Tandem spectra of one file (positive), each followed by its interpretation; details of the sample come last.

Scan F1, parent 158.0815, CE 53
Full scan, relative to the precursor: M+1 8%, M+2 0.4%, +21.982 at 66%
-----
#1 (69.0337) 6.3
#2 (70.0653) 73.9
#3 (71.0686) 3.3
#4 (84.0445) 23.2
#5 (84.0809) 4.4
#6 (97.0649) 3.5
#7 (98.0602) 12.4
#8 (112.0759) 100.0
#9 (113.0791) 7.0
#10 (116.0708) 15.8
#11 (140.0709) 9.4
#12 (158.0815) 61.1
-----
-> Precursor loses C2H2O to 116.0708, CH2O2 to 112.0759, C2H4O2 to 98.0602. Likely N-acetylproline, CC(=O)N1CCCC1C(=O)O (C7H11NO3, [M+H]+). Likely class: Carboxylic acids and derivatives. Estimated probability 0.79. Eluted at 7.9 min.
Structure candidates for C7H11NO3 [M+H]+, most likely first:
  N-acetylproline, CC(=O)N1CCCC1C(=O)O (0.79)
  not listed (0.21)

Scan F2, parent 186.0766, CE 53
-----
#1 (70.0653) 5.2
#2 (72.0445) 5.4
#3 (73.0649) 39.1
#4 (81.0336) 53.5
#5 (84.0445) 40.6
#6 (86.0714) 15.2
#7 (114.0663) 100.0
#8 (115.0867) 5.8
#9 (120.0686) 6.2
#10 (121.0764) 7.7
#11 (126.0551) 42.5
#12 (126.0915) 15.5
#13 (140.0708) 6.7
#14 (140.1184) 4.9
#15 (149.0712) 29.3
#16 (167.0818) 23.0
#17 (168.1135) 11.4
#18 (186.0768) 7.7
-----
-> Precursor loses C2H4O2 to 126.0551. Fragment formulas: 126.0551 C6H8NO2+, 84.0445 C4H6NO+, 81.0336 C5H5O+. Tentative composition C8H12NO4+. Estimated probability 0.59. The spectrum may be mixed. Eluted at 8.1 min.

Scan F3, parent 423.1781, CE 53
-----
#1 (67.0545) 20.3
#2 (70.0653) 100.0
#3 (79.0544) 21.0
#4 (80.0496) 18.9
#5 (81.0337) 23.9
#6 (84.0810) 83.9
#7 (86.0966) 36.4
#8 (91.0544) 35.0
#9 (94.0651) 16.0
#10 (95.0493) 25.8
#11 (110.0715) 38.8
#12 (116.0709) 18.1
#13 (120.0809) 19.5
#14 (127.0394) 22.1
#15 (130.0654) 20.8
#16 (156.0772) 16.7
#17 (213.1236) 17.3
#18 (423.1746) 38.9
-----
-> Candidate ion formulas, none certain: C21H23N6O4+ 0.54. If right, neutral C21H22N6O4, [M+H]+. Assuming C21H23N6O4+: assigned ions: 84.0810 C5H10N+, 70.0653 C4H8N+. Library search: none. The spectrum may be mixed. Eluted at 8.0 min.

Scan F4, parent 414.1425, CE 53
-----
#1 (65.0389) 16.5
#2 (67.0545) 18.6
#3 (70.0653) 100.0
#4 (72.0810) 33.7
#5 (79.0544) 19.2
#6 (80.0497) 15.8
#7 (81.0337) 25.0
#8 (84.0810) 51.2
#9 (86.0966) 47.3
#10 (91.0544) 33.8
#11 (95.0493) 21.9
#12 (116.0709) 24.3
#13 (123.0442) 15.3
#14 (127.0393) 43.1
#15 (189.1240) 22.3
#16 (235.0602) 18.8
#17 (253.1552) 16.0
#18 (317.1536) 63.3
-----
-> Small ions: 127.0393 C6H7O3+, 116.0709 C5H10NO2+, 91.0544 C7H7+, 86.0966 C5H12N+, 84.0810 C5H10N+, 81.0337 C5H5O+, 72.0810 C4H10N+, 70.0653 C4H8N+. Often a marker: 91.0544 (benzyl or tropylium), 86.0966 (leucine or isoleucine immonium), 84.0810 (lysine or pipecolate immonium); isomers are possible. No confident formula. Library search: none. The spectrum may be mixed. Eluted at 7.8 min.

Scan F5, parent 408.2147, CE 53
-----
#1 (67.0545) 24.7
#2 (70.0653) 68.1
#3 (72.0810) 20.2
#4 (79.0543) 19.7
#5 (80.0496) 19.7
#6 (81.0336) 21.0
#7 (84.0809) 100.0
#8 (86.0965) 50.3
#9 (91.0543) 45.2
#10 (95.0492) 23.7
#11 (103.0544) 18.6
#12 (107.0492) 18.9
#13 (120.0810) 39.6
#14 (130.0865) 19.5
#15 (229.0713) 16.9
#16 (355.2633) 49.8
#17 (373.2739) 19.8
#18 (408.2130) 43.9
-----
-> Small ions: 120.0810 C8H10N+, 95.0492 C6H7O+, 91.0543 C7H7+, 86.0965 C5H12N+, 84.0809 C5H10N+, 81.0336 C5H5O+, 70.0653 C4H8N+, 67.0545 C5H7+. Often a marker: 120.0810 (phenylalanine immonium), 91.0543 (benzyl or tropylium), 86.0965 (leucine or isoleucine immonium); isomers are possible. Candidate ion formulas, none certain: C18H35NO7P+ 0.11. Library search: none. The spectrum may be mixed. Eluted at 7.9 min.

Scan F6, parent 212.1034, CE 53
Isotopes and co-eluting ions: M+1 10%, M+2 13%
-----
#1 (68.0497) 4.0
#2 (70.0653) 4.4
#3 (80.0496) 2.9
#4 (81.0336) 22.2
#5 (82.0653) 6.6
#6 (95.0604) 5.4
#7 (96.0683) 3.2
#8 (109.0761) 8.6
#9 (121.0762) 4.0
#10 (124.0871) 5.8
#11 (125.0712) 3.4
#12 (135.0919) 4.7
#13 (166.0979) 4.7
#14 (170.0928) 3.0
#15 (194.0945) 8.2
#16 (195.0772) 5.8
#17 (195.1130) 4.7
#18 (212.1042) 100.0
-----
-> Precursor loses NH3 to 195.0772, C2H2O to 170.0928, CH2O2 to 166.0979. Peaks explained: 109.0761 C6H9N2+, 81.0336 C5H5O+. Likely formula C9H13N3O3 ([M+H]+, ion C9H14N3O3+). Estimated probability 0.84. Eluted at 8.0 min.
Structure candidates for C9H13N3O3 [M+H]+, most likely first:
  N-Acetyl-3-methylhistidine, CC(=O)NC(Cc1cncn1C)C(=O)O (0.29)
  N=C1CCN2C(=N1)OC1CC(CO)OC12 (0.13)
  not listed (0.58)

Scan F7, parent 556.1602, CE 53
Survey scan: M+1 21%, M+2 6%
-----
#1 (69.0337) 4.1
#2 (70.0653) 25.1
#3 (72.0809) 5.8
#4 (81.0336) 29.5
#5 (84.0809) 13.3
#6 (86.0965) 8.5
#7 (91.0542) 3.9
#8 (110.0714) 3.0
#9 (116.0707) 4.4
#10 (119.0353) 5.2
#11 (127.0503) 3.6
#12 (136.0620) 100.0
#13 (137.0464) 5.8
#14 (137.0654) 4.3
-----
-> Small ions: 137.0464 C5H5N4O+, 136.0620 C5H6N5+, 119.0353 C5H3N4+, 86.0965 C5H12N+, 84.0809 C5H10N+, 81.0336 C5H5O+, 72.0809 C4H10N+, 70.0653 C4H8N+. Often a marker: 136.0620 (protonated adenine), 70.0653 (proline immonium); isomers are possible. No confident formula. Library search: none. Eluted at 7.9 min.

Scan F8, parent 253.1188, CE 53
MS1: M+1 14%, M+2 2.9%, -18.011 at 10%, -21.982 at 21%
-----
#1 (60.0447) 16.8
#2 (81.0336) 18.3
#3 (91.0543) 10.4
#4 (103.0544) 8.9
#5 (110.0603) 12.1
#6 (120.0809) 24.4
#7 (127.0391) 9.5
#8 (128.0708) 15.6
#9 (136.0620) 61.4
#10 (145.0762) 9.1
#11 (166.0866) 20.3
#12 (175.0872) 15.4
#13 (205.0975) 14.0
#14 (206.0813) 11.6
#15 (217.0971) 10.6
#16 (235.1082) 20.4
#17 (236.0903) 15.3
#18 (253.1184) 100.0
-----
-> Precursor loses H2O to 235.1082, 2 H2O to 217.0971. Tentative composition C12H17N2O4+. Estimated probability 0.83. Eluted at 7.9 min.

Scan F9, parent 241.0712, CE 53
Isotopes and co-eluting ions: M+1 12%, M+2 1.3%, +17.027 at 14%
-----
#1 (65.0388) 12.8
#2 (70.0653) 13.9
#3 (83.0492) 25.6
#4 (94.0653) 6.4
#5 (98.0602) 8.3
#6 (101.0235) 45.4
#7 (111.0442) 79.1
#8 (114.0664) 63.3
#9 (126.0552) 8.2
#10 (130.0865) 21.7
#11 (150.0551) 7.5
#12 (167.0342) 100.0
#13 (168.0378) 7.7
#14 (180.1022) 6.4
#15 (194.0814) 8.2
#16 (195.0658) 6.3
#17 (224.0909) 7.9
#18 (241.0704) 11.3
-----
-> Precursor loses C6H8O6 to 65.0388. Small ions: 114.0664 C4H8N3O+, 111.0442 C6H7O2+, 101.0235 C4H5O3+, 98.0602 C5H8NO+, 94.0653 C6H8N+, 83.0492 C5H7O+, 70.0653 C4H8N+, 65.0388 C5H5+. No confident formula. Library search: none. Eluted at 7.9 min.

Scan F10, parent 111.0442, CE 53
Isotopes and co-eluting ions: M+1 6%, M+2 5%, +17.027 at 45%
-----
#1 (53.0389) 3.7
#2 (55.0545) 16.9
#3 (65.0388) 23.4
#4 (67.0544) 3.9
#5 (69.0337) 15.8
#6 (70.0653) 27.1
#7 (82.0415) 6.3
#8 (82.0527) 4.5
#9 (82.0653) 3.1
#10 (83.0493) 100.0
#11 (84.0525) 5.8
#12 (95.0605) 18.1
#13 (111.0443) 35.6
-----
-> Precursor loses CO to 83.0493, C2H2O to 69.0337, CH2O2 to 65.0388. Small ions: 83.0493 C5H7O+, 69.0337 C4H5O+, 65.0388 C5H5+, 55.0545 C4H7+. No confident formula. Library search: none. Eluted at 8.0 min.

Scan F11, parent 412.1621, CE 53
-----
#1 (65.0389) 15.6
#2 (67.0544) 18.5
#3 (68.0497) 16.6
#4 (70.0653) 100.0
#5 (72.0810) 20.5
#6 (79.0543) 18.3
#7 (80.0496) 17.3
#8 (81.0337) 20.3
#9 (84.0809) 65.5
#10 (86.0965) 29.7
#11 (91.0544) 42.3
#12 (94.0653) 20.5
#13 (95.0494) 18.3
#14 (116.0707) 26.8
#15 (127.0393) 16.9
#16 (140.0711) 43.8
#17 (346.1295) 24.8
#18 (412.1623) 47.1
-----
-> Small ions: 140.0711 C7H10NO2+, 116.0707 C5H10NO2+, 94.0653 C6H8N+, 91.0544 C7H7+, 86.0965 C5H12N+, 84.0809 C5H10N+, 72.0810 C4H10N+, 70.0653 C4H8N+. Often a marker: 91.0544 (benzyl or tropylium), 84.0809 (lysine or pipecolate immonium), 70.0653 (proline immonium); isomers are possible. Candidate ion formulas, none certain: C19H26NO9+ 0.37. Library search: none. The spectrum may be mixed. Eluted at 7.9 min.

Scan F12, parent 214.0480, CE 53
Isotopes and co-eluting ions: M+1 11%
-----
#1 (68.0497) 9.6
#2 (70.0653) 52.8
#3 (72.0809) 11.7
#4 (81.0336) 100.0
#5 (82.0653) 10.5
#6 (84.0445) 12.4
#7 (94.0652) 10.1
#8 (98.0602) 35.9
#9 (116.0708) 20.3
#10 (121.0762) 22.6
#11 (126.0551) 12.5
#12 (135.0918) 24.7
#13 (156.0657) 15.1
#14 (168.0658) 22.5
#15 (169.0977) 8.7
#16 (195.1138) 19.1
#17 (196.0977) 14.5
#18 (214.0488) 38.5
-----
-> Tentative composition C10H9NNaO3+. This ion alone may not settle the call. Eluted at 8.0 min.

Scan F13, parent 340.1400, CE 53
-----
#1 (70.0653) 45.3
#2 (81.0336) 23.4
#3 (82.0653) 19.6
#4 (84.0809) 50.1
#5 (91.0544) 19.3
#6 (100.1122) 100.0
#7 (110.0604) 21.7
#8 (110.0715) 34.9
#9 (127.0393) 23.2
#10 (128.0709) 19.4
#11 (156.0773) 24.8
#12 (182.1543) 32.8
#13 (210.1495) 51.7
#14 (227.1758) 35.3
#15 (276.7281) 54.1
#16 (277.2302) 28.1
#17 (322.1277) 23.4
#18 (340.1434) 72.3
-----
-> Small ions: 156.0773 C6H10N3O2+, 127.0393 C6H7O3+, 110.0715 C5H8N3+, 110.0604 C6H8NO+, 100.1122 C6H14N+, 84.0809 C5H10N+, 81.0336 C5H5O+, 70.0653 C4H8N+. Often a marker: 110.0715 (histidine immonium), 84.0809 (lysine or pipecolate immonium), 70.0653 (proline immonium); isomers are possible. No confident formula. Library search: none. The spectrum may be mixed. Eluted at 7.9 min.

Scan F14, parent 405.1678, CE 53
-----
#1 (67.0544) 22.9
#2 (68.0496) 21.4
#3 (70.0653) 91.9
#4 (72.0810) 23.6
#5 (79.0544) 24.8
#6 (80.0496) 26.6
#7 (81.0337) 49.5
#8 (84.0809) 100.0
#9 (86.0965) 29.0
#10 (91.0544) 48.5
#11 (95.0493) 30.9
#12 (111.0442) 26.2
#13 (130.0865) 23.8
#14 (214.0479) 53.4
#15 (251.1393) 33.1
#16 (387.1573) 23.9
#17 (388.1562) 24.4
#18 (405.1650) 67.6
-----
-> Small ions: 111.0442 C6H7O2+, 95.0493 C6H7O+, 91.0544 C7H7+, 86.0965 C5H12N+, 84.0809 C5H10N+, 81.0337 C5H5O+, 80.0496 C5H6N+, 70.0653 C4H8N+. Often a marker: 91.0544 (benzyl or tropylium), 86.0965 (leucine or isoleucine immonium), 84.0809 (lysine or pipecolate immonium); isomers are possible. No confident formula. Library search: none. The spectrum may be mixed. Eluted at 8.0 min.

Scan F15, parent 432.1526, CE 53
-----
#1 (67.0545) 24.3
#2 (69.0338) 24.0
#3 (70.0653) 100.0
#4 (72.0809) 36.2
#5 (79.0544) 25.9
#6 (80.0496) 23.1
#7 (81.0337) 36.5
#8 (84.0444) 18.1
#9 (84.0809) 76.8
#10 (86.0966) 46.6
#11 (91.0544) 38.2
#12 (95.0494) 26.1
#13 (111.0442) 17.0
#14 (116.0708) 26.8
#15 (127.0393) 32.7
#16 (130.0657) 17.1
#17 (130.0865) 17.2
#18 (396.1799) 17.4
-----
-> Small ions: 127.0393 C6H7O3+, 116.0708 C5H10NO2+, 91.0544 C7H7+, 86.0966 C5H12N+, 84.0809 C5H10N+, 81.0337 C5H5O+, 72.0809 C4H10N+, 70.0653 C4H8N+. Often a marker: 91.0544 (benzyl or tropylium), 86.0966 (leucine or isoleucine immonium), 84.0809 (lysine or pipecolate immonium); isomers are possible. No confident formula. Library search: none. The spectrum may be mixed. Eluted at 7.8 min.

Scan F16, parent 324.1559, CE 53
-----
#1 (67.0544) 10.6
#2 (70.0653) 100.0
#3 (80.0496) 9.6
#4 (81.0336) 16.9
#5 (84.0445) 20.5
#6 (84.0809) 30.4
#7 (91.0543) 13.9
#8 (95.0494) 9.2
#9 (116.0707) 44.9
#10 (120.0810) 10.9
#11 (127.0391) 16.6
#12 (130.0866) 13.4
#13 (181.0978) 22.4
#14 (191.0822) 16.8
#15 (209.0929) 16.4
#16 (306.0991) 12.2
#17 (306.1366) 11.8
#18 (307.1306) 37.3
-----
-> Small ions: 130.0866 C6H12NO2+, 127.0391 C6H7O3+, 116.0707 C5H10NO2+, 91.0543 C7H7+, 84.0809 C5H10N+, 84.0445 C4H6NO+, 81.0336 C5H5O+, 70.0653 C4H8N+. Often a marker: 84.0809 (lysine or pipecolate immonium), 84.0445 (glutamate or glutamine fragment), 70.0653 (proline immonium); isomers are possible. No confident formula. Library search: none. The spectrum may be mixed. Eluted at 7.9 min.

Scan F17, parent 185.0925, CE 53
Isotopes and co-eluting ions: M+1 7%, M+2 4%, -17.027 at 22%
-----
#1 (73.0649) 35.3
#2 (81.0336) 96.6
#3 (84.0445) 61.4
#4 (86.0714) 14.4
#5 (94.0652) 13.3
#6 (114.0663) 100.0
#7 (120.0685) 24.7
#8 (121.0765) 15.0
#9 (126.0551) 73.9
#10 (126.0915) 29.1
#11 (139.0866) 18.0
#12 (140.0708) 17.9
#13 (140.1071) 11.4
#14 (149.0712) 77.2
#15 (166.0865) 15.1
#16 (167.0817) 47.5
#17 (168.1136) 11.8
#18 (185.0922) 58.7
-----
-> Precursor loses H2O to 167.0817, 2 H2O to 149.0712, CH3NO to 140.0708, CH2O2 to 139.0866. Fragments: 149.0712 C8H9N2O+, 126.0551 C6H8NO2+, 81.0336 C5H5O+. Ion formula C8H13N2O3+; adduct and structure open. Estimated probability 0.99. Eluted at 8.0 min.

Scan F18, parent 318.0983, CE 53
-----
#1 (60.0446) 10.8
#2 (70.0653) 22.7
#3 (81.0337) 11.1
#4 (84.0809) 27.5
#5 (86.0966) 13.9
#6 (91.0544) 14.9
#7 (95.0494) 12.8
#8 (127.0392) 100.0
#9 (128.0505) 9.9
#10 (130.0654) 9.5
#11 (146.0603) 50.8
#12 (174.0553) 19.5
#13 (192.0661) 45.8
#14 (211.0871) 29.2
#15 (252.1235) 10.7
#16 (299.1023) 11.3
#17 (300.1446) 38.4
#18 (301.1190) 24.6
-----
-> Small ions: 127.0392 C6H7O3+, 95.0494 C6H7O+, 91.0544 C7H7+, 86.0966 C5H12N+, 84.0809 C5H10N+, 81.0337 C5H5O+, 70.0653 C4H8N+, 60.0446 C2H6NO+. Often a marker: 84.0809 (lysine or pipecolate immonium), 70.0653 (proline immonium); isomers are possible. Candidate ion formulas, none certain: C16H16NO6+ 0.47. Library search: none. The spectrum may be mixed. Eluted at 8.0 min.

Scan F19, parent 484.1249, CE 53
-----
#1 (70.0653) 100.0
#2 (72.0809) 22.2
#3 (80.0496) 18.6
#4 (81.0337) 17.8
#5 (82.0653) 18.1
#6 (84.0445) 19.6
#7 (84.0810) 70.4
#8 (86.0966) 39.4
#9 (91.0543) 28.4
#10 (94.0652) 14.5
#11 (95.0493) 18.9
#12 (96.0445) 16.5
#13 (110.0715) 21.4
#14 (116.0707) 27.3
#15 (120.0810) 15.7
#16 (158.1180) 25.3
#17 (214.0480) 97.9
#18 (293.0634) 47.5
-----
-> Small ions: 158.1180 C8H16NO2+, 116.0707 C5H10NO2+, 110.0715 C5H8N3+, 91.0543 C7H7+, 86.0966 C5H12N+, 84.0810 C5H10N+, 72.0809 C4H10N+, 70.0653 C4H8N+. Often a marker: 110.0715 (histidine immonium), 91.0543 (benzyl or tropylium), 86.0966 (leucine or isoleucine immonium); isomers are possible. No confident formula. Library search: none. The spectrum may be mixed. Eluted at 8.0 min.

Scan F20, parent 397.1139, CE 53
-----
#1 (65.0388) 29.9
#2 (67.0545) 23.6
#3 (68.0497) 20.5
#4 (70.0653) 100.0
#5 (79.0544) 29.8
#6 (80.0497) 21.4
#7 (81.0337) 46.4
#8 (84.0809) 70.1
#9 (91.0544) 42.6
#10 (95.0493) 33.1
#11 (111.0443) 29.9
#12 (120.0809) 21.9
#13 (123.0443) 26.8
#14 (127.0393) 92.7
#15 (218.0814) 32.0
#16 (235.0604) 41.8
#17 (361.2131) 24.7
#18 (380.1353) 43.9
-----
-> Precursor loses C6H10O5 to 235.0604. Small ions: 127.0393 C6H7O3+, 111.0443 C6H7O2+, 95.0493 C6H7O+, 91.0544 C7H7+, 84.0809 C5H10N+, 81.0337 C5H5O+, 70.0653 C4H8N+, 65.0388 C5H5+. Often a marker: 91.0544 (benzyl or tropylium), 84.0809 (lysine or pipecolate immonium), 70.0653 (proline immonium); isomers are possible. No confident formula. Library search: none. The spectrum may be mixed. Eluted at 7.9 min.

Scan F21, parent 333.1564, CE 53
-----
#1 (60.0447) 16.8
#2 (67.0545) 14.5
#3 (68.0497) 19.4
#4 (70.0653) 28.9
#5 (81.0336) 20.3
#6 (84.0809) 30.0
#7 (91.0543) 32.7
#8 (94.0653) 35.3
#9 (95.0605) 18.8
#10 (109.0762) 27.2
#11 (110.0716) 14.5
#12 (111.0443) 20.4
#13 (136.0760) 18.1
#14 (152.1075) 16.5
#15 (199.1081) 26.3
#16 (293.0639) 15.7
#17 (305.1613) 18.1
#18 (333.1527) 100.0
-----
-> Precursor loses CO to 305.1613. Candidate ion formulas, none certain: C16H21N4O4+ 0.62. If right, neutral C16H20N4O4, [M+H]+. Assuming C16H21N4O4+: fragments: 94.0653 C6H8N+, 91.0543 C7H7+, 84.0809 C5H10N+, 70.0653 C4H8N+. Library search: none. The spectrum may be mixed. Eluted at 7.9 min.

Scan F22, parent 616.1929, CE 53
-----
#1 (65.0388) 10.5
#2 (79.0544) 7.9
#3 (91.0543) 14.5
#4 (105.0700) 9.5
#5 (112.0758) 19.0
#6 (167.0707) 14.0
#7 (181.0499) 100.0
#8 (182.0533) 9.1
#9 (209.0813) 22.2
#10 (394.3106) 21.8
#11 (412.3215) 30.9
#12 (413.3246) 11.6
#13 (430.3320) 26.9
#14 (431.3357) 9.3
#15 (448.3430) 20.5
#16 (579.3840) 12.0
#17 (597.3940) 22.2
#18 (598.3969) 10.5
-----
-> Small ions: 167.0707 C9H11O3+, 112.0758 C6H10NO+, 105.0700 C8H9+, 91.0543 C7H7+, 79.0544 C6H7+, 65.0388 C5H5+. No confident formula. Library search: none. The spectrum may be mixed. Eluted at 8.0 min.

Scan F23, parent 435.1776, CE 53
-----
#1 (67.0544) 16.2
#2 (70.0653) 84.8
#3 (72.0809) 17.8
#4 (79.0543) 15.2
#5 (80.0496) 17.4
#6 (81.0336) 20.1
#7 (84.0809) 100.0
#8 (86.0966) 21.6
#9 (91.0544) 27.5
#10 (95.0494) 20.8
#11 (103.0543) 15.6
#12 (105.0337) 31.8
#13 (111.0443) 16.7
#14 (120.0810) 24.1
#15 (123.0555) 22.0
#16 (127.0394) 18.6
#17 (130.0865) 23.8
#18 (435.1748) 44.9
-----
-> Small ions: 130.0865 C6H12NO2+, 123.0555 C6H7N2O+, 120.0810 C8H10N+, 95.0494 C6H7O+, 91.0544 C7H7+, 86.0966 C5H12N+, 84.0809 C5H10N+, 70.0653 C4H8N+. Often a marker: 120.0810 (phenylalanine immonium), 91.0544 (benzyl or tropylium), 86.0966 (leucine or isoleucine immonium); isomers are possible. No confident formula. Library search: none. The spectrum may be mixed. Eluted at 7.9 min.

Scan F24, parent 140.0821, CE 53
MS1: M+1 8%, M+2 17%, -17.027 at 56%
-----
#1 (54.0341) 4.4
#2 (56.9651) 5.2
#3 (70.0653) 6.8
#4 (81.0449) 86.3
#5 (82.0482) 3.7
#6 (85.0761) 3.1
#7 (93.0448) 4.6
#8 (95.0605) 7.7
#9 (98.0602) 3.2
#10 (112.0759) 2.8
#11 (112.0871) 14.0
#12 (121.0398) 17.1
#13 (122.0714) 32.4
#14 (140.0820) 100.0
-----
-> Precursor loses H2O to 122.0714, CO to 112.0871. Fragment formulas: 122.0714 C6H8N3+, 112.0871 C5H10N3+, 95.0605 C5H7N2+, 93.0448 C5H5N2+, 81.0449 C4H5N2+, 70.0653 C4H8N+. Likely 4-Amino-5-hydroxymethyl-2-methylpyrimidine, Cc1ncc(CO)c(=N)[nH]1 (C6H9N3O, [M+H]+). Likely class: Diazines. Estimated probability 0.76. Eluted at 7.9 min.
Structure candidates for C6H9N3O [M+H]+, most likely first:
  4-Amino-5-hydroxymethyl-2-methylpyrimidine, Cc1ncc(CO)c(=N)[nH]1 (0.76)
  not listed (0.24)

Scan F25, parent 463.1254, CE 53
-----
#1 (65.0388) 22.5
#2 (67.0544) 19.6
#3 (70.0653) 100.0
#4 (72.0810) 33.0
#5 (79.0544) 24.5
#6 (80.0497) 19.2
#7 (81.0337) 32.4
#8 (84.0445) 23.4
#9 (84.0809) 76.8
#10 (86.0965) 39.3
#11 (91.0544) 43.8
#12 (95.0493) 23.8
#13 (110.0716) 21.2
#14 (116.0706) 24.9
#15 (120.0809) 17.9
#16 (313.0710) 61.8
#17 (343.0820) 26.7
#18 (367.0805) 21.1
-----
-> Candidate ion formulas, none certain: C23H19N4O7+ 0.55. If right, neutral C23H18N4O7, [M+H]+. Assuming C23H19N4O7+: fragments: 313.0710 C17H13O6+, 84.0809 C5H10N+, 70.0653 C4H8N+. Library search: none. The spectrum may be mixed. Eluted at 8.0 min.

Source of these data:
Source given for the study: Mus musculus
Mass spectrometer: Thermo Q Exactive Orbitrap
Study design: Germ-free NOD mice were colonized with stool microbiota from human trial participants who did or did not respond to short-chain fatty acid biotherapy. Stool metabolomes of the pups were compared between mice receiving responder and non-responder microbiota.
Run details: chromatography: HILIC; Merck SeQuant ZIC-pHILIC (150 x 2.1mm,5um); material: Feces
Data set: Human to mouse microbiota transfer model demonstrates disease-modifying effects of the short-chain fatty acid biotherapy modified microbiota
